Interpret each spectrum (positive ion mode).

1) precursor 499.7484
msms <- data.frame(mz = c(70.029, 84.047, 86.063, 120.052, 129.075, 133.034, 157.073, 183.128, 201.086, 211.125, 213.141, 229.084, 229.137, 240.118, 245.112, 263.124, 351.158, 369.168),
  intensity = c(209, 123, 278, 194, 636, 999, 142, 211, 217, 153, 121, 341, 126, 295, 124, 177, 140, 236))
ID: Small ions: 70.029 C3H4NO+. Retention 2.8 min.

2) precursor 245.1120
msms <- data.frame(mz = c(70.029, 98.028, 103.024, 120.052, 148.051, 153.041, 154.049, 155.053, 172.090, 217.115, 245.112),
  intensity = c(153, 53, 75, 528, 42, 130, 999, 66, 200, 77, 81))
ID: Precursor loses C3H9NO2 to 154.049. Small ions: 70.029 C3H4NO+. Retention 2.8 min.

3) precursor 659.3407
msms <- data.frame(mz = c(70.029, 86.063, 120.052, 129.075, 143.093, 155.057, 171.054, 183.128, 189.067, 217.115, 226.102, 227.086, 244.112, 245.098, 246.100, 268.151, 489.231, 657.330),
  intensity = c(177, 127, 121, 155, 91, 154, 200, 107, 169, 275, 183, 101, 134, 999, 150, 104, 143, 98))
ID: Small ions: 143.093 C5H11N4O+, 70.029 C3H4NO+. Retention 2.9 min.

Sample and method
Source: Staphylococcus sp.
Instrument: impact HD
Medium: TSB
Extract: SPE HLB, 100% MeOH elution
Setting: human skin isolate
Material: culture extract of skin isolate
Study: Human Skin Microbiome Isolates
